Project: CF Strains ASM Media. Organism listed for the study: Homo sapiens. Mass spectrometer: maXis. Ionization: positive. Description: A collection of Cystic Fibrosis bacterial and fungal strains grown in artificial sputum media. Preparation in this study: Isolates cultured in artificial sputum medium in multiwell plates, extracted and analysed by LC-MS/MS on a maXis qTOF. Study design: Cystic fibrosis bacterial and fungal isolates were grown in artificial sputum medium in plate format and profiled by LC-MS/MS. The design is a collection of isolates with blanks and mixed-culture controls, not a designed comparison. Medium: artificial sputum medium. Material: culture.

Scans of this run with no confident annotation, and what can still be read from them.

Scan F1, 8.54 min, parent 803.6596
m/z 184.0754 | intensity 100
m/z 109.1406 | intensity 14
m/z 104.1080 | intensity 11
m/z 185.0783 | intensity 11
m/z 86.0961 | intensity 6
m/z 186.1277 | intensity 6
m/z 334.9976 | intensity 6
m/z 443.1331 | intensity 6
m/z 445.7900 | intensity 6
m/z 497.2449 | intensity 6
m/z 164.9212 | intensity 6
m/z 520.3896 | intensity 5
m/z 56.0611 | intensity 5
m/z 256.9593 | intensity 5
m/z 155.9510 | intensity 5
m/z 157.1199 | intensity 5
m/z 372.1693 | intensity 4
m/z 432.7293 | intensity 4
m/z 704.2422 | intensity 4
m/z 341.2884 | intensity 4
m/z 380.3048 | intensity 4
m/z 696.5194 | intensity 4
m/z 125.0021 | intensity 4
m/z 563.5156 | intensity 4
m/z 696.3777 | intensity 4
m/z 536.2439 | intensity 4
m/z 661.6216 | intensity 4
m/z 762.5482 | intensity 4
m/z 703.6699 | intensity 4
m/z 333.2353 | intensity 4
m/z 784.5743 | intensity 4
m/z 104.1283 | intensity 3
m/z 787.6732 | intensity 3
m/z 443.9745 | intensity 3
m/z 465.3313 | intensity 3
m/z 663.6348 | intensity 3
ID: Likely the lipid SM 40:1;O3 (C45H91N2O7P, [M+H]+). This scan alone may not settle the call. (p = 0.71).
Peaks: 86.0961 C5H12N+ | 104.1080 C5H14NO+ | 184.0754 C12H10NO+ | 186.1277 C13H16N+

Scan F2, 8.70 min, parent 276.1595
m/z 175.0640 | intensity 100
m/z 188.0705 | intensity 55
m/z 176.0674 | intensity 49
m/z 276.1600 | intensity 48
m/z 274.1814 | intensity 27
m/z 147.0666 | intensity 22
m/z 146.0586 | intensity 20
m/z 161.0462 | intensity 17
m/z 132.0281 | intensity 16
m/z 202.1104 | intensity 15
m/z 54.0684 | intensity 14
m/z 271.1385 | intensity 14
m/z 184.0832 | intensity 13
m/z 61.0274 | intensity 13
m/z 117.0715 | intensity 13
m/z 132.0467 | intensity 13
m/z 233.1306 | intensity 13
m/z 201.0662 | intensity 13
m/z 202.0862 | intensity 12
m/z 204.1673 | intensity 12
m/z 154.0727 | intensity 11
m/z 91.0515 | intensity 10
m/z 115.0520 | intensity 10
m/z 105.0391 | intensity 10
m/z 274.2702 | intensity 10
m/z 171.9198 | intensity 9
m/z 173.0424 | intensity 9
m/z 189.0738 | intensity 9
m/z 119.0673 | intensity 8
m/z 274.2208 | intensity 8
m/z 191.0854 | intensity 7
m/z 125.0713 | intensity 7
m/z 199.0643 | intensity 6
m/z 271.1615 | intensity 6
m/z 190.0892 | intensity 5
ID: C16H22NO3+; most likely C16H21NO3 as [M+H]+. No structure assigned.

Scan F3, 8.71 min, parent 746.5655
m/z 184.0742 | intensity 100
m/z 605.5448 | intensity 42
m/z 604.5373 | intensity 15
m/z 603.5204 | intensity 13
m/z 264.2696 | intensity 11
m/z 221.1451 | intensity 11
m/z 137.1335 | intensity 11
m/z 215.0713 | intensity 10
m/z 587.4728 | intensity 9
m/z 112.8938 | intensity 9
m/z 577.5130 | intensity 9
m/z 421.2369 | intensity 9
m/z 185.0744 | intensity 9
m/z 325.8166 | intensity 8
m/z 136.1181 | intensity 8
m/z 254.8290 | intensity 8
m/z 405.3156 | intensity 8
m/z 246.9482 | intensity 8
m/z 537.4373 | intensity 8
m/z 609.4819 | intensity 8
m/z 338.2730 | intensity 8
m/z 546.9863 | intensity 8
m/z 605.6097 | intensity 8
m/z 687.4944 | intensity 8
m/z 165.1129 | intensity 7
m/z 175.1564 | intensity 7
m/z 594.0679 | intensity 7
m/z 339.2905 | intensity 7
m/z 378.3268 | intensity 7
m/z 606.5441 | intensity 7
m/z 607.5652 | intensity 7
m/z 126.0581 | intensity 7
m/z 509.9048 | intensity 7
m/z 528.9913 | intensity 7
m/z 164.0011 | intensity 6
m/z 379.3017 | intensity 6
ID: Best ion formula, uncertain: C41H81NO8P+. Likely class: Glycerophospholipids. (p = 0.80).
Peaks: 137.1335 C10H17+ | 165.1129 C7H17O4+ | 215.0713 C13H11O3+ | 264.2696 C18H34N+ | 339.2905 C21H39O3+ | 379.3017 C27H39O+ | 421.2369 C20H38O7P+ | 606.5441 C38H72NO4+ | 607.5652 C39H75O4+ | 609.4819 C33H70O7P+ | 687.4944 C38H72O8P+

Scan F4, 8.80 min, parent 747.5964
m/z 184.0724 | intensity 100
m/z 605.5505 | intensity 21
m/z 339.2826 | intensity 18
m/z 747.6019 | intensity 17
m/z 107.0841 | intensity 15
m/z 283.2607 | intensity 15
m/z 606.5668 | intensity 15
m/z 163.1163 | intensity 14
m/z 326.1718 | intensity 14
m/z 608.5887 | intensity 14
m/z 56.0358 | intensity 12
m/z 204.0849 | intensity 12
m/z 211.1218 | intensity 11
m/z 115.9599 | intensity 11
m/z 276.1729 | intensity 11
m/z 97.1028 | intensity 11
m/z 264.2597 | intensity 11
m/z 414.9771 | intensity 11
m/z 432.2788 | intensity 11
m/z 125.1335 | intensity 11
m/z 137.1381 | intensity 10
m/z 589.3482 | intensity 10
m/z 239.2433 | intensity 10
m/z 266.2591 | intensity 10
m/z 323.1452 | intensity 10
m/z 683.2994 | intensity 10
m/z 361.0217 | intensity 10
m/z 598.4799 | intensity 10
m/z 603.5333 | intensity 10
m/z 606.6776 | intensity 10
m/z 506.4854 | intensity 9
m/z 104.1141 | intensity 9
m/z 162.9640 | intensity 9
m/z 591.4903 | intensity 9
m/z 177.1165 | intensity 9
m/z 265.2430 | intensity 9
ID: Best ion formula, uncertain: C41H84N2O7P+. This scan alone may not settle the call. (p = 0.75).
Peaks: 125.1335 C9H17+ | 184.0724 C5H15NO4P+ | 326.1718 C13H29NO6P+ | 598.4799 C31H69NO7P+ | 747.6019 C41H84N2O7P+ (precursor)

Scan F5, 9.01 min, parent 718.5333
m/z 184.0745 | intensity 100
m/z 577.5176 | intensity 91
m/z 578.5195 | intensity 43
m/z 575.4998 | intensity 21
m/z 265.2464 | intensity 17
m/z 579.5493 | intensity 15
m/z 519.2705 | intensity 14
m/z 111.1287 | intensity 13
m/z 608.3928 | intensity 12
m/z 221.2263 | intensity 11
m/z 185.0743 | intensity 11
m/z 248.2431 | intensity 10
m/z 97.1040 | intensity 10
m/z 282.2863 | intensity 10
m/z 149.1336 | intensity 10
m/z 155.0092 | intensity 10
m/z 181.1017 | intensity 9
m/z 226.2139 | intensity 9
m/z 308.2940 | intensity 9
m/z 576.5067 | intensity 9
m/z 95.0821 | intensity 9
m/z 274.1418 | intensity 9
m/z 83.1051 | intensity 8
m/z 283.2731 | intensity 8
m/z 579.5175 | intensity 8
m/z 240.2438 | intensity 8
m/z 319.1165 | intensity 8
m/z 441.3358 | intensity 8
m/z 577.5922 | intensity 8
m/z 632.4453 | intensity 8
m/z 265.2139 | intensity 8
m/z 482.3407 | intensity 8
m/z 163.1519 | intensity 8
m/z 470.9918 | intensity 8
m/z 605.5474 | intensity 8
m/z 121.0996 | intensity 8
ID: Best ion formula, uncertain: C39H77NO8P+. Likely class: Glycerophospholipids. (p = 0.81).
Peaks: 149.1336 C11H17+ | 155.0092 C3H8O5P+ | 181.1017 C14H13+ | 221.2263 C16H29+ | 308.2940 C20H38NO+ | 441.3358 C22H50O6P+ | 576.5067 C33H71NO4P+ | 577.5176 C37H69O4+

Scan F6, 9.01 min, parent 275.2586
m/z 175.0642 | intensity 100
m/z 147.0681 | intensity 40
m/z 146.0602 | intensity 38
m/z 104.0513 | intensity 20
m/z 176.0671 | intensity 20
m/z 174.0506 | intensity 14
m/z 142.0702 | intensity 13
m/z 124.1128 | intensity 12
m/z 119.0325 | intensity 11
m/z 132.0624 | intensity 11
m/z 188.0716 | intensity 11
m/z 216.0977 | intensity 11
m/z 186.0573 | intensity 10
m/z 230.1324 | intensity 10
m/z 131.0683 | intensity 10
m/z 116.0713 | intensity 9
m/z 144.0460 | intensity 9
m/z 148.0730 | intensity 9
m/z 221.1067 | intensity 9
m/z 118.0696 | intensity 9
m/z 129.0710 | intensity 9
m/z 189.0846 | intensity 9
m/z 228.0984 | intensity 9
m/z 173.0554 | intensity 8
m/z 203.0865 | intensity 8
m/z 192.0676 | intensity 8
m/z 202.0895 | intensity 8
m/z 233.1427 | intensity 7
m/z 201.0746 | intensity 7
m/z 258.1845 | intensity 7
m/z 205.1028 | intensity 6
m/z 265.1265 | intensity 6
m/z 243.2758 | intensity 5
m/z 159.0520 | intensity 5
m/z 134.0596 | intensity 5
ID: No annotation.

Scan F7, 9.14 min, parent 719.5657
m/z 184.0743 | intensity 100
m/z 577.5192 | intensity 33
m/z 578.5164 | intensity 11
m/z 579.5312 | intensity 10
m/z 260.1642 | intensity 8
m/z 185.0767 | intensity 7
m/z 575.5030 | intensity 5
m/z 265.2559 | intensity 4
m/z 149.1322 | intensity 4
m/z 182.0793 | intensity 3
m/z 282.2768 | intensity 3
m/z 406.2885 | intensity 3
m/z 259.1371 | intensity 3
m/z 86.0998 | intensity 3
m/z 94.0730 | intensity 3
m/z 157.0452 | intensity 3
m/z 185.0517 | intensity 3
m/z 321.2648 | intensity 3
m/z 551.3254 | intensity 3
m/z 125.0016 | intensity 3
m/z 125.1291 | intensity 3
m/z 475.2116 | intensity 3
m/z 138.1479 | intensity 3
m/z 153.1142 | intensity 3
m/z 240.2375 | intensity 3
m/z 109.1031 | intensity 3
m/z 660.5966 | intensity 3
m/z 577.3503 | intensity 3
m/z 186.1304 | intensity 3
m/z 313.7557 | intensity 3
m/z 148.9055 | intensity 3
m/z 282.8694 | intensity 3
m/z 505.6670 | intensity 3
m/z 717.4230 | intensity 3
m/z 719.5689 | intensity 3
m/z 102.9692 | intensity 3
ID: C39H80N2O7P+; most likely C39H79N2O7P as [M+H]+. No structure assigned. This scan alone may not settle the call. (p = 0.76).
Peaks: 149.1322 C11H17+ | 260.1642 C16H22NO2+ | 578.5164 C36H68NO4+ | 719.5689 C39H80N2O7P+ (precursor)

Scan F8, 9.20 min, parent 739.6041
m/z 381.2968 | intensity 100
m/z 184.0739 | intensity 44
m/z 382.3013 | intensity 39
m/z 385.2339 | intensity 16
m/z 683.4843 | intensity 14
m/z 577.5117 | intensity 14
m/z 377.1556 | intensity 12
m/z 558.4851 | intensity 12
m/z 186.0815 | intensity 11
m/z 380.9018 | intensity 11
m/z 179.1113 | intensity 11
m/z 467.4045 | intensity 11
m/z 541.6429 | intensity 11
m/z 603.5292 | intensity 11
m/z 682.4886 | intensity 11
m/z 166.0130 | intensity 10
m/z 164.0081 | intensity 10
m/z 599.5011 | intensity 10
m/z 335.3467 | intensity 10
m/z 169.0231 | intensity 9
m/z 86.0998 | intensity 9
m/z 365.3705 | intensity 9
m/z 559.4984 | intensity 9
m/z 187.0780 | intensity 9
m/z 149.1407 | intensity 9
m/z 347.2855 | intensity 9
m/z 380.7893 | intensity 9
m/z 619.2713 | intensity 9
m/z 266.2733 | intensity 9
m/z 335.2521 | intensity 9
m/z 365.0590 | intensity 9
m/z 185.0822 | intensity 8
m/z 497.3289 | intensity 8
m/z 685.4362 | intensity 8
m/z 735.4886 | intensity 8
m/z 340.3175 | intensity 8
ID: Fragments with one fitting formula: 169.0231 C6H5N2O4+, 149.1407 C5H17N4O+.

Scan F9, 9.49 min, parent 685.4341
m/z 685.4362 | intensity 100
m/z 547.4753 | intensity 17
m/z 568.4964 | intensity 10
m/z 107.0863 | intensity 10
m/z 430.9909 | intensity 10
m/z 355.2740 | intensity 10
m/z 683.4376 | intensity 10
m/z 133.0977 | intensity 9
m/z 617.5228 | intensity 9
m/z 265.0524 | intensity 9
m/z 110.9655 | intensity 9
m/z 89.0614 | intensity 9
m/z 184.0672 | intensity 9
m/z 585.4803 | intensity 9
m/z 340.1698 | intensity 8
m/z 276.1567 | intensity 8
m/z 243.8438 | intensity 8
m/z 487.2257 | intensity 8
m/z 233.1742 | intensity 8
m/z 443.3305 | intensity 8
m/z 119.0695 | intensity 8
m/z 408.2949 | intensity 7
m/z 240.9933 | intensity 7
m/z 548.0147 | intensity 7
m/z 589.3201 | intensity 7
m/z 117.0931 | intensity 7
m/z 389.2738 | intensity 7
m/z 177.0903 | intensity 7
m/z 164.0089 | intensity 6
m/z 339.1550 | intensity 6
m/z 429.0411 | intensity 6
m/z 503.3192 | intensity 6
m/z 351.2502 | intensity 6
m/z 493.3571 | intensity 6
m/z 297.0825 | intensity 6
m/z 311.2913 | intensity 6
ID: Best ion formula, uncertain: C42H63NaO4P+. This ion alone may not settle the call.

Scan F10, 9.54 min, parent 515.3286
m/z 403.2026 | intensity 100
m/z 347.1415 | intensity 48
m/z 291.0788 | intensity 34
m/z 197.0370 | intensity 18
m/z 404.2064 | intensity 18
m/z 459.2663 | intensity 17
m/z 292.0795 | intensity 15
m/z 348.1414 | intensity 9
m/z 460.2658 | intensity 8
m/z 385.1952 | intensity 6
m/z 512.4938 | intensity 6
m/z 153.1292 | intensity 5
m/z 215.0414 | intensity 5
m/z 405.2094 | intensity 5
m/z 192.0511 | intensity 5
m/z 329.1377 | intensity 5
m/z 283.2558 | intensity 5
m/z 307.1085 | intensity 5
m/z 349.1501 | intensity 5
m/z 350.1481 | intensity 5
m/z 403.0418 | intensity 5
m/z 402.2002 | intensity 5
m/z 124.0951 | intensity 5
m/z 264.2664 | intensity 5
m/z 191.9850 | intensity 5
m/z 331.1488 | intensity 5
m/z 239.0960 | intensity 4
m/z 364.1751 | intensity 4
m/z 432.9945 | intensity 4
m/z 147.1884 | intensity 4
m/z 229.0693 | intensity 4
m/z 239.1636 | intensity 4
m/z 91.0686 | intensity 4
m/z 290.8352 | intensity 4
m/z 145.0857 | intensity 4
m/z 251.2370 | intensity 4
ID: C31H48O4P+; most likely C31H47O4P as [M+H]+. No structure assigned. (p = 0.85).
Peaks: 291.0788 C15H16O4P+ | 307.1085 C16H20O4P+ | 347.1415 C19H24O4P+ | 385.1952 C23H30O3P+ | 403.2026 C23H32O4P+ | 459.2663 C27H40O4P+
Possible structures for C31H47O4P [M+H]+ (probability): CC(=O)CP(=O)(Oc1ccc(C(C)(C)C)cc1C(C)(C)C)Oc1ccc(C(C)(C)C)cc1C(C)(C)C (in silico) 0.06 | CC(C)(C)c1cc2c(c(C(C)(C)C)c1)OP(=O)(O)Oc1c(cc(C(C)(C)C)cc1C(C)(C)C)CCC2 0.06 | not listed 0.88

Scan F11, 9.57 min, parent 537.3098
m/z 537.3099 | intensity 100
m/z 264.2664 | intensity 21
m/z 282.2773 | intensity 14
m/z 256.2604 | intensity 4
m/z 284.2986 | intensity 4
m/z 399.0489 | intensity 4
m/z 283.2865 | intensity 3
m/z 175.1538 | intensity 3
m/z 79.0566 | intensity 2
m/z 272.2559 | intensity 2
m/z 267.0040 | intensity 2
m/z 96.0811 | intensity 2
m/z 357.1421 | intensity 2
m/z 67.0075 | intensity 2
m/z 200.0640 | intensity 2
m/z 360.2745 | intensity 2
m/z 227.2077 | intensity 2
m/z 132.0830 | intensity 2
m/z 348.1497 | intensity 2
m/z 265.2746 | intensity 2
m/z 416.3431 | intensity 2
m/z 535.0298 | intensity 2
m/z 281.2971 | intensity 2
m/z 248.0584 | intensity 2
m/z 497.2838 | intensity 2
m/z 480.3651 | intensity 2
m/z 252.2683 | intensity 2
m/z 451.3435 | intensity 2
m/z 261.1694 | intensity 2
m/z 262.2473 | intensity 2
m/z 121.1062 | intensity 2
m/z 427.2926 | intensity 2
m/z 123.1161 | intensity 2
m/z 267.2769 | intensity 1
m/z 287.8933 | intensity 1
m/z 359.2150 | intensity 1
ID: Best ion formula, uncertain: C33H42N2NaO3+. This ion alone may not settle the call.

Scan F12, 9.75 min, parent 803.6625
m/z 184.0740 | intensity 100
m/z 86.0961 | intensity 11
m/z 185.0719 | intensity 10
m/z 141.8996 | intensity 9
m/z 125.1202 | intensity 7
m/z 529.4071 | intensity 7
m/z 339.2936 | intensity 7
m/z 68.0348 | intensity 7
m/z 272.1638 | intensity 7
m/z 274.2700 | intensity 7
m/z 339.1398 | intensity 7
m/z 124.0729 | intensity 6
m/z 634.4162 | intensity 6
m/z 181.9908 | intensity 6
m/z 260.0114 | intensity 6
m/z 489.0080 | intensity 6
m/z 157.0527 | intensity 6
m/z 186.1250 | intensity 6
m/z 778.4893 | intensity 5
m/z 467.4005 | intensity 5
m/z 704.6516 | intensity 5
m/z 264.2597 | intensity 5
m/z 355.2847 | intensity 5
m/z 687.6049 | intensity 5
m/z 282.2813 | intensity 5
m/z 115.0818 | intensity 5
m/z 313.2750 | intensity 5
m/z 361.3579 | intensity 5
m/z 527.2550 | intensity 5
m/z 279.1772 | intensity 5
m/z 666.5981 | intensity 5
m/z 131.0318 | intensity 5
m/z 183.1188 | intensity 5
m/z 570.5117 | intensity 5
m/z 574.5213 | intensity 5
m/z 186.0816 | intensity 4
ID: Best ion formula, uncertain: C45H92N2O7P+.
Peaks: 86.0961 C5H12N+ | 184.0740 C5H15NO4P+ | 282.2813 C18H36NO+ | 704.6516 C45H86NO4+

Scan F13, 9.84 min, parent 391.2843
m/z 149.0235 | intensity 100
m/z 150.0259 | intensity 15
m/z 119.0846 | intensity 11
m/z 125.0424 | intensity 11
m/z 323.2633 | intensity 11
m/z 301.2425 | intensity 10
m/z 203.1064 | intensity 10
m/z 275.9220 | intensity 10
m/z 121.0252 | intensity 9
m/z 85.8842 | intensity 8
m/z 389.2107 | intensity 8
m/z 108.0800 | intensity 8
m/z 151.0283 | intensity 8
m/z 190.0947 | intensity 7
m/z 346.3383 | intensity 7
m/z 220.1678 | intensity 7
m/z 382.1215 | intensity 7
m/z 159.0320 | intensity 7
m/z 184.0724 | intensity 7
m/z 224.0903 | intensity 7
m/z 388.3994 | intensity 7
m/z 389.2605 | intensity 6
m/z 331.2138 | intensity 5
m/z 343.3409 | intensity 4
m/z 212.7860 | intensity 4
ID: C24H39O4+; most likely C24H38O4 as [M+H]+. No structure assigned. (p = 0.85).
Peaks: 119.0846 C9H11+ | 149.0235 C8H5O3+ | 203.1064 C13H15O2+

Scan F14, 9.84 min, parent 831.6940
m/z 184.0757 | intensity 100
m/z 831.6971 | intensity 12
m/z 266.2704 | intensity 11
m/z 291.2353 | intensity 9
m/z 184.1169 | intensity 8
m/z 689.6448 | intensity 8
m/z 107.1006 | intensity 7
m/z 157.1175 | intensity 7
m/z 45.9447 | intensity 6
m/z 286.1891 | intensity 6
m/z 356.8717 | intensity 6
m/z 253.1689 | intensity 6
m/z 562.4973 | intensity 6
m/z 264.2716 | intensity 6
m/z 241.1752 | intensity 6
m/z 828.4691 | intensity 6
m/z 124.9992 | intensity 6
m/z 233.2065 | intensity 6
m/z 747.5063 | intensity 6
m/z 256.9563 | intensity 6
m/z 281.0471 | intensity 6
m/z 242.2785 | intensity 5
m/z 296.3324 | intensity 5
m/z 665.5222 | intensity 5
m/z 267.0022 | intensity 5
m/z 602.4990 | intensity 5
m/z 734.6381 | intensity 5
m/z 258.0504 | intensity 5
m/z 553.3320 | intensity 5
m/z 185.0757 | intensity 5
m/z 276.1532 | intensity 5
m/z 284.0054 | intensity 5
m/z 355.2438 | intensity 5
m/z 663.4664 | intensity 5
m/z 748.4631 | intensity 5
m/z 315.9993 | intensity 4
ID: Best ion formula, uncertain: C47H96N2O7P+. (p = 0.74).
Peaks: 184.0757 C12H10NO+ | 296.3324 C20H42N+ | 562.4973 C32H69NO4P+ | 665.5222 C35H74N2O7P+ | 734.6381 C42H89NO6P+ | 831.6971 C47H96N2O7P+ (precursor)

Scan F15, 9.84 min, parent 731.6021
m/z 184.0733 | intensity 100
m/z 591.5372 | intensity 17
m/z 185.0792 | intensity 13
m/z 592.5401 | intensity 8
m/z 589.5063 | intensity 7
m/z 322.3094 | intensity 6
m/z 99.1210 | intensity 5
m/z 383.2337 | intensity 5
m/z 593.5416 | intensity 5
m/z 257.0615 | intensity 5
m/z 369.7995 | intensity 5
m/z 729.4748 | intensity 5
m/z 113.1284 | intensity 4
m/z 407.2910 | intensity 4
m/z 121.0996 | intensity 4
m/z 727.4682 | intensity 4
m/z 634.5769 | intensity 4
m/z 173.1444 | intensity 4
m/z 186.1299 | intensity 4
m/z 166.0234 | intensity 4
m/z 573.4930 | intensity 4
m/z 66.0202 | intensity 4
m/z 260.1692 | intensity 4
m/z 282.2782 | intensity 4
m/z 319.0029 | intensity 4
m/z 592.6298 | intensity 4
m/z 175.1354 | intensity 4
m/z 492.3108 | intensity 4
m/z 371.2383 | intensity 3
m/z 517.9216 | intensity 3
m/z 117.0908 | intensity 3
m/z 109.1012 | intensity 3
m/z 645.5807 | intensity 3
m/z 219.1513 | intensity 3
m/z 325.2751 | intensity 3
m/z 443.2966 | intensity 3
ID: Best ion formula, uncertain: C41H84N2O6P+. (p = 0.77).
Peaks: 184.0733 C5H15NO4P+ | 322.3094 C21H40NO+ | 407.2910 C21H44O5P+

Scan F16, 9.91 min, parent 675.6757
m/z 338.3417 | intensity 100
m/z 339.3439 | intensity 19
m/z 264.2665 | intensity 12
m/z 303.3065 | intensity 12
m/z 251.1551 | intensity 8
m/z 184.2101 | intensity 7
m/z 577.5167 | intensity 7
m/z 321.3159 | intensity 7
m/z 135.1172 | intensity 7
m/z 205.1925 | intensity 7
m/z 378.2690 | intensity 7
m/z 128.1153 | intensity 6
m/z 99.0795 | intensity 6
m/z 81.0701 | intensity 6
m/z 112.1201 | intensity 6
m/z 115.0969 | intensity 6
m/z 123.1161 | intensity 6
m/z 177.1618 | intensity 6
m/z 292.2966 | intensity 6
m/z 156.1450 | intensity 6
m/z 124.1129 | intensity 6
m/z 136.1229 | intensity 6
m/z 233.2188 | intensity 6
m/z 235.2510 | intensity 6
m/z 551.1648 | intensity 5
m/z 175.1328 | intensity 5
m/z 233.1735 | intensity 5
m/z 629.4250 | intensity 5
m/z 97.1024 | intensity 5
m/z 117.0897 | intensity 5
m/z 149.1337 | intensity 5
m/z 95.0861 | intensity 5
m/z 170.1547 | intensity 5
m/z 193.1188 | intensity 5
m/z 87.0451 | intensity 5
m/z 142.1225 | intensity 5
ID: The ion is C44H87N2O2+. This scan alone may not settle the call. (p = 0.95).
Peaks: 81.0701 C6H9+ | 87.0451 C4H7O2+ | 95.0861 C7H11+ | 97.1024 C7H13+ | 99.0795 C6H11O+ | 117.0897 C6H13O2+ | 123.1161 C9H15+ | 124.1129 C8H14N+ | 135.1172 C10H15+ | 142.1225 C8H16NO+ | 149.1337 C11H17+ | 170.1547 C10H20NO+ | 205.1925 C10H25N2O2+ | 264.2665 C18H34N+ | 303.3065 C22H39+ | 321.3159 C22H41O+ | 338.3417 C22H44NO+
